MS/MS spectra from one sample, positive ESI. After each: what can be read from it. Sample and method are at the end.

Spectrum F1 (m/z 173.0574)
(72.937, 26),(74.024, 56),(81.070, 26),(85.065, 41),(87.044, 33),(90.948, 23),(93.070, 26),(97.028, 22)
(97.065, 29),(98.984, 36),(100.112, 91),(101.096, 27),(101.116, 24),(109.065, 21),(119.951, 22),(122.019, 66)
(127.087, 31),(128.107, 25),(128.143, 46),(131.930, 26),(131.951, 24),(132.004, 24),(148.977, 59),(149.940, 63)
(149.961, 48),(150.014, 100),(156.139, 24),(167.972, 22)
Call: Fragments with one fitting formula: 87.044 C4H7O2+, 85.065 C5H9O+, 74.024 C2H4NO2+. Elutes at 40 s.

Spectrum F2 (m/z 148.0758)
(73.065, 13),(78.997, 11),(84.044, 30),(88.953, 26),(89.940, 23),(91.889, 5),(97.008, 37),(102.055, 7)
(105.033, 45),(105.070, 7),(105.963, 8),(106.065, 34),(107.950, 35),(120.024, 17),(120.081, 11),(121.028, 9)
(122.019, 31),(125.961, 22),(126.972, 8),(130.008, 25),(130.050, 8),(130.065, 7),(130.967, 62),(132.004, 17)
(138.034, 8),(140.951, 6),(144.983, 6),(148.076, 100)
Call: Precursor loses H2O to 130.065, CO to 120.081, C2H2O to 106.065, HNCO to 105.070. Peaks explained: 106.065 C7H8N+, 105.033 C7H5O+. Tentative composition C9H10NO+. Much of the strong signal is not assigned to this ion. Elutes at 87 s.

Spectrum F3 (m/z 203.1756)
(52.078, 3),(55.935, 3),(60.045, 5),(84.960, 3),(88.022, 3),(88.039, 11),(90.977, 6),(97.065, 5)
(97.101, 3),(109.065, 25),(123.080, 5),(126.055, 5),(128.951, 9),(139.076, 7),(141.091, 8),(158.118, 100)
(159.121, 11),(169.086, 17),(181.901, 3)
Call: Precursor loses C2H7N to 158.118. Tentative composition C10H23N2O2+. Confidence 0.51. Elutes at 127 s.

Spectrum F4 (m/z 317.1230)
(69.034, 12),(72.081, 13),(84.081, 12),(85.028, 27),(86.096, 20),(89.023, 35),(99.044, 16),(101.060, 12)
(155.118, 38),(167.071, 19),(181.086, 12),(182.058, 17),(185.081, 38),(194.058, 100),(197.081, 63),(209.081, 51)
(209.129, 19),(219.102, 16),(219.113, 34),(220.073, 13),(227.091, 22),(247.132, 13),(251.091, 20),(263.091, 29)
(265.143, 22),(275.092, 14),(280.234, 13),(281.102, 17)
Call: Precursor loses 2 H2O to 281.102, 3 H2O to 263.091, C5H8O4 to 185.081. Fragments with one fitting formula: 155.118 C8H15N2O+, 89.023 C3H5O3+, 85.028 C4H5O2+. Elutes at 133 s.

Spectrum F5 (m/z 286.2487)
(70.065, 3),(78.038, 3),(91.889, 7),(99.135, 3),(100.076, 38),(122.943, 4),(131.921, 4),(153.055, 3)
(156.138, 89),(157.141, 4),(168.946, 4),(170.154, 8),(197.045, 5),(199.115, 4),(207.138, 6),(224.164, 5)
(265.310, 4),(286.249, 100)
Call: The ion is C15H32N3O2+. This scan alone may not settle the call. Confidence 0.97. Elutes at 142 s.

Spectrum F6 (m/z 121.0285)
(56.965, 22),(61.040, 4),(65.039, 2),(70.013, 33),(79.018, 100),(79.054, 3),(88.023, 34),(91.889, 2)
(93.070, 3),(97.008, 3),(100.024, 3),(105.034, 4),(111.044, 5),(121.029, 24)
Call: Precursor loses C2H2O to 79.018. Tentative composition C7H5O2+. May be an in-source fragment. Confidence 0.88. Elutes at 160 s.

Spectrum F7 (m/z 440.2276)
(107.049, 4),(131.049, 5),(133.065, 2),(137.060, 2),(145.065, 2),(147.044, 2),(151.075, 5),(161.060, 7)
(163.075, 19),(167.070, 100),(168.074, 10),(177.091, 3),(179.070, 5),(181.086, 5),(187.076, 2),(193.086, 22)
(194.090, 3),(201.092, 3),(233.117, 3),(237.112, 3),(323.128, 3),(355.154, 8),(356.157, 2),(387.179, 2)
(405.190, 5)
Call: Assigned ions: 355.154 C21H23O5+, 193.086 C11H13O3+, 167.070 C9H11O3+, 163.075 C10H11O2+. [M+NH4]+ of C22H30O8; best candidate, uncertain: 5,5'-Dimethoxysecoisolariciresinol, COc1cc(CC(CO)C(CO)Cc2cc(OC)c(O)c(OC)c2)cc(OC)c1O. Confidence 0.54. Elutes at 180 s.
Structure candidates for C22H30O8 [M+NH4]+, most likely first: 5,5'-Dimethoxysecoisolariciresinol, COc1cc(CC(CO)C(CO)Cc2cc(OC)c(O)c(OC)c2)cc(OC)c1O: 0.54; not listed: 0.46

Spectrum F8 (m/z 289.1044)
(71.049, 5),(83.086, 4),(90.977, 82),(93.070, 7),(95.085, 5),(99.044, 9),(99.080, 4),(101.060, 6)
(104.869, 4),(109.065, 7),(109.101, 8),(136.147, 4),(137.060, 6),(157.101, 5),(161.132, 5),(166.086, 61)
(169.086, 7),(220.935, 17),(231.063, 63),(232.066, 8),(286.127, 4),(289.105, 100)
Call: Fragments with one fitting formula: 109.101 C8H13+, 109.065 C7H9O+, 99.044 C5H7O2+. Elutes at 207 s.

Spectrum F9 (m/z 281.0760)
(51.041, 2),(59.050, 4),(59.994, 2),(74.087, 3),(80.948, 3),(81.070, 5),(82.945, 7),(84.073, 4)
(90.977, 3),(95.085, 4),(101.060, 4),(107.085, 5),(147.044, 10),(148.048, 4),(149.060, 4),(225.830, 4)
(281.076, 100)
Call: Fragments with one fitting formula: 101.060 C5H9O2+, 95.085 C7H11+, 81.070 C6H9+. Elutes at 210 s.

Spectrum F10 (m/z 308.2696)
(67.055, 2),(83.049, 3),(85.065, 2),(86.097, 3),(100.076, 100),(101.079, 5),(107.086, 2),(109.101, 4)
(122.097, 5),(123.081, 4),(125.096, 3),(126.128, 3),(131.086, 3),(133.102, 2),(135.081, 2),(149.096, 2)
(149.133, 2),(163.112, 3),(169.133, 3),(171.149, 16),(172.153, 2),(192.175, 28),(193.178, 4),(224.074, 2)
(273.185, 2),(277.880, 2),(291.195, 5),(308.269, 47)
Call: Fragments with one fitting formula: 171.149 C9H19N2O+, 122.097 C8H12N+, 100.076 C5H10NO+. Ranked ion formulas (unconfirmed): C18H34N3O+ (81% of fragment height). Elutes at 220 s.

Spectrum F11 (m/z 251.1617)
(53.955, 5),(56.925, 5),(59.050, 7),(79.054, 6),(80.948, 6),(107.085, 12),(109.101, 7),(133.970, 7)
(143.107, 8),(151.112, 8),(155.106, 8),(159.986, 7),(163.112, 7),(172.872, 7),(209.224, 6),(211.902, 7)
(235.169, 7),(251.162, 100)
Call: The ion is C13H24NaO3+. This scan alone may not settle the call. Confidence 0.91. Elutes at 228 s.

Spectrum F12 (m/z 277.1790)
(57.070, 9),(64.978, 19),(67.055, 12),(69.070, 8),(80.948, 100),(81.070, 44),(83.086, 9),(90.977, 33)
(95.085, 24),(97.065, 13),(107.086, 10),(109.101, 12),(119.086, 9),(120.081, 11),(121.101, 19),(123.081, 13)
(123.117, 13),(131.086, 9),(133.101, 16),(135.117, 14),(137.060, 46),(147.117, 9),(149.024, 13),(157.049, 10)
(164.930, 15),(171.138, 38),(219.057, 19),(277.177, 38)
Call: Fragments with one fitting formula: 171.138 C10H19O2+, 137.060 C8H9O2+, 81.070 C6H9+. Elutes at 263 s.

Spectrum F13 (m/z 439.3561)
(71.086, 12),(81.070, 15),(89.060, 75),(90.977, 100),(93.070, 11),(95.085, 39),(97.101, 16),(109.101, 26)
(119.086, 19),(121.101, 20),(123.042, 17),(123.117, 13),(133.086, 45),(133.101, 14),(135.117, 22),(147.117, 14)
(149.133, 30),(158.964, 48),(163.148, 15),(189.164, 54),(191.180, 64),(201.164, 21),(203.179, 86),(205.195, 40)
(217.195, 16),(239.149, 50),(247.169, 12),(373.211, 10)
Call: Fragments: 203.179 C15H23+, 191.180 C14H23+. The ion is C30H47O2+. Confidence 1.00. Elutes at 390 s.
Structure candidates, most likely first: Oleanolic acid, CC1(C)CCC2(C(=O)O)CCC3(C)C(=CCC4C5(C)CCC(O)C(C)(C)C5CCC43C)C2C1 as [M+H-H2O]+: 0.15; CC1(C)CCC2(C(=O)O)CCC3(C)C(=CCC4C5(C)CC=CC(C)(C)C5CCC43C)C2C1 as [M+H]+: 0.08; Ursolic acid (Malol), CC1CC(C(=O)O)C2CCC3(C)C(=CCC4C5(C)CCC(O)C(C)(C)C5CCC43C)C2C1C as [M+H-H2O]+: 0.06; Betulinic Acid, C=C(C)C1CCC2(C(=O)O)CCC3(C)C(CCC4C5(C)CCC(O)C(C)(C)C5CCC43C)C12 as [M+H-H2O]+: 0.06; CC1CCC2(C(=O)O)CCC3(C)C(=CCC4C5(C)CC=CC(C)(C)C5CCC43C)C2C1C as [M+H]+: 0.04; not listed: 0.61

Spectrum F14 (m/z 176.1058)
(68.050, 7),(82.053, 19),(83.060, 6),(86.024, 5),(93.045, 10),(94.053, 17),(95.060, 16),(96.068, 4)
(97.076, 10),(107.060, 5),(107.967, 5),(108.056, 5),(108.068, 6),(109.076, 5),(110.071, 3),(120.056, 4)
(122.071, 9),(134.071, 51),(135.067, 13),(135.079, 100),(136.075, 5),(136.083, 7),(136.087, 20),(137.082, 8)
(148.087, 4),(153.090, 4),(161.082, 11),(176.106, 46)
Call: Fragments with one fitting formula: 136.087 C7H10N3+, 135.067 C6H7N4+, 134.071 C7H8N3+. Elutes at 449 s.

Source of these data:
Organism: Homo sapiens
MS platform: Q Exactive
Study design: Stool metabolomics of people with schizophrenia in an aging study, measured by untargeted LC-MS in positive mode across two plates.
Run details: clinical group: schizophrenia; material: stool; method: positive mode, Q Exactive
Data set: Schizophrenia and aging study
Accession: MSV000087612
